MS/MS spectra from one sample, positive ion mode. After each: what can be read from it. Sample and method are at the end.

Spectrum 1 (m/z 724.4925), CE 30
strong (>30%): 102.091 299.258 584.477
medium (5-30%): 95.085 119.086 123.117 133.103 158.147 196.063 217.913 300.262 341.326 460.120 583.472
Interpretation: Ion formula probably C40H71NO8P+. This scan alone may not settle the call. Retention 8.5 min.

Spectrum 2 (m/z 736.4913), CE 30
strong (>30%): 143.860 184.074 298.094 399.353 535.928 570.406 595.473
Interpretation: Ion formula probably C41H71NO8P+. This scan alone may not settle the call. Retention 8.6 min.

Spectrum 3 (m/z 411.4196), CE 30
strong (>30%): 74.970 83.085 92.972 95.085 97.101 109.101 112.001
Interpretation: Ion formula probably C27H55O2+. Estimated probability 0.60. Retention 8.6 min.
Peak assignments: 109.101: C8H13+ | 97.101: C7H13+ | 95.085: C7H11+ | 83.085: C6H11+

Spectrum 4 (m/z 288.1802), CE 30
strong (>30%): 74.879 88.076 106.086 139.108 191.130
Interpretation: The ion is C14H26NO5+. This scan alone may not settle the call. Estimated probability 0.90. The spectrum may be mixed. Retention 8.6 min.
Peak assignments: 191.130: C12H17NO+• | 106.086: C4H12NO2+ | 88.076: C4H10NO+

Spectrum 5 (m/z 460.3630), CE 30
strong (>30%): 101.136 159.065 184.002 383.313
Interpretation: Ion formula probably C25H50NO6+. Retention 8.6 min.

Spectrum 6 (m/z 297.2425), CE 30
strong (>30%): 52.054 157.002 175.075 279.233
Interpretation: Ion formula probably C18H33O3+. This scan alone may not settle the call. Much of the strong signal is not assigned to this ion. Retention 8.6 min.

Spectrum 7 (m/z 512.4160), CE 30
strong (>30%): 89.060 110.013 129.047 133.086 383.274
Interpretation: Ion C26H58NO8+, likely [M+NH4]+ of C26H54O8; structure open. Estimated probability 0.72. Retention 8.6 min.
Chance of each structure for C26H54O8 [M+NH4]+: Dodecylheptaglycol, CCCCCCCCCCCCOCCOCCOCCOCCOCCOCCOCCO: 29% | CCCCCCOCCOCCOCCOCCOCCOCCOCCOCCCCCC: 9% | CCCCCCCOCCOCCOCCOCCOCCOCCOCCOCCCCC: 7% | something else: 55%
Peak assignments: 133.086: C6H13O3+ | 89.060: C4H9O2+

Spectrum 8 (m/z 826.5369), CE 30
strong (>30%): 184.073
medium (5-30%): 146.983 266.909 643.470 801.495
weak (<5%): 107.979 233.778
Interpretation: Lipid PC 40:10 (C48H76NO8P, [M+H]+); chains and positions are not fixed. This scan alone may not settle the call. Estimated probability 0.91. Retention 8.6 min.
Peak assignments: 184.073: C5H15NO4P+

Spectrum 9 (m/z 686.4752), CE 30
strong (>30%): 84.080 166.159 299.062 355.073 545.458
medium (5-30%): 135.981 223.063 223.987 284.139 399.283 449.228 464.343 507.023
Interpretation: Ion formula probably C37H69NO8P+. The spectrum may be mixed. Retention 8.6 min.

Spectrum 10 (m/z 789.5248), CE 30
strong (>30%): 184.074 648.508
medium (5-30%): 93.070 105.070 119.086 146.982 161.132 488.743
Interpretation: Ion formula probably C45H75NO8P+. The selected precursor is its M+1 isotope peak. Retention 8.6 min.

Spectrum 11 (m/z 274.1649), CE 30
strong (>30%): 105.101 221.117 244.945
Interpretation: The ion is C13H24NO5+. This scan alone may not settle the call. Retention 8.6 min.

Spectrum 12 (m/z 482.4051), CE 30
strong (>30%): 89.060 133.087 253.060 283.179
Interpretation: Ion C25H56NO7+, likely [M+NH4]+ of C25H52O7; structure open. This scan alone may not settle the call. Estimated probability 0.84. Retention 8.6 min.
Chance of each structure for C25H52O7 [M+NH4]+: CCCCCCCCCCCCCOCCOCCOCCOCCOCCOCCO: 22% | CCCCCCCCCCCC(C)OCCOCCOCCOCCOCCOCCO (in silico): 6% | something else: 72%

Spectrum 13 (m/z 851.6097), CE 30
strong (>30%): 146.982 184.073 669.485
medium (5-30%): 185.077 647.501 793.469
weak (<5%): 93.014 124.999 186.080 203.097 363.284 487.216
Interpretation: Ion formula probably C44H88N2O11P+. Another ion of the same compound would help confirm this. Retention 8.6 min.

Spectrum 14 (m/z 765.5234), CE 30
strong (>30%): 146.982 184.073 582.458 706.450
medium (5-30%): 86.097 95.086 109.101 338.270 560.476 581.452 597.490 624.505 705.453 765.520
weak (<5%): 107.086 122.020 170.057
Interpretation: Ion formula probably C41H76NNaO8P+. Class: Glycerophospholipids. The selected precursor is its M+1 isotope peak. Estimated probability 0.87. Retention 8.6 min.

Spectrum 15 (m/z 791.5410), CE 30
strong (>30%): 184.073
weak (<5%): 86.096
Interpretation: Ion formula probably C43H78NNaO8P+. The selected precursor is its M+1 isotope peak. Estimated probability 0.71. Retention 8.6 min.

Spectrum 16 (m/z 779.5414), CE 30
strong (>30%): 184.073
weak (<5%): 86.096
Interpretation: Ion formula probably C44H77NO8P+. Retention 8.6 min.

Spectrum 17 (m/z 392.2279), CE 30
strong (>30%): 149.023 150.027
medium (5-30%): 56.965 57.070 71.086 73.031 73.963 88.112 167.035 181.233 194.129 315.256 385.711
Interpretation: Ion formula probably C18H34NO8+. Another ion of the same compound would help confirm this. Estimated probability 0.64. The spectrum may be mixed. Retention 8.6 min.
Peak assignments: 167.035: C8H7O4+ | 149.023: C8H5O3+ | 88.112: C5H14N+ | 71.086: C5H11+ | 57.070: C4H9+

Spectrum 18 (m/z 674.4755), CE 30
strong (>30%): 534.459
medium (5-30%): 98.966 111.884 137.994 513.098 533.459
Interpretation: The ion is C36H69NO8P+. This scan alone may not settle the call. Retention 8.6 min.

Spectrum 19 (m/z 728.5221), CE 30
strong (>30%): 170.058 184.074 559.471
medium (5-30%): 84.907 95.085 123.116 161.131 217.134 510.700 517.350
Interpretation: Ion C40H75NO8P+, likely [M+H]+ of C40H74NO8P; structure open. Class: Glycerophospholipids. Estimated probability 0.95. Retention 8.7 min.
Chance of each structure for C40H74NO8P [M+H]+: PE-NMe2(15:0/18:3(9Z,12Z,15Z)), CCC=CCC=CCC=CCCCCCCCC(=O)OC(COC(=O)CCCCCCCCCCCCCC)COP(=O)(O)OCCN(C)C: 30% | PE-NMe2(18:3(9Z,12Z,15Z)/15:0), CCC=CCC=CCC=CCCCCCCCC(=O)OCC(COP(=O)(O)OCCN(C)C)OC(=O)CCCCCCCCCCCCCC: 28% | something else: 42%
Peak assignments: 559.471: C36H63O4+ | 184.074: C5H15NO4P+ | 170.058: C4H13NO4P+ | 161.131: C12H17+ | 123.116: C9H15+ | 95.085: C7H11+

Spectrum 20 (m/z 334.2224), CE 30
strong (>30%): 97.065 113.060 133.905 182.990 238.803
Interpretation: The ion is C16H32NO6+. This scan alone may not settle the call. Estimated probability 0.93. The spectrum may be mixed. Retention 8.7 min.
Peak assignments: 113.060: C6H9O2+ | 97.065: C6H9O+

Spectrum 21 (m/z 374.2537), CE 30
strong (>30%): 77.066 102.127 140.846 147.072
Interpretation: Ion formula probably C19H36NO6+. This scan alone may not settle the call. The spectrum may be mixed. Retention 8.7 min.

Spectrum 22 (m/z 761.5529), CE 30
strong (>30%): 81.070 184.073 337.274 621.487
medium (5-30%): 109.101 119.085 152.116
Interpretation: Ion formula probably C41H79NO9P+. Retention 8.7 min.

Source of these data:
Organism or sample type: Caenorhabditis elegans
Acquired on: Thermo Orbitrap ID-X Tribrid
Genotype: wild type
Medium: NGM plates with OP50, 51 mM NaCl
Time: day 1 adult
Method: positive mode lipidomics, C18
Material: whole worms (day 1 adults)
This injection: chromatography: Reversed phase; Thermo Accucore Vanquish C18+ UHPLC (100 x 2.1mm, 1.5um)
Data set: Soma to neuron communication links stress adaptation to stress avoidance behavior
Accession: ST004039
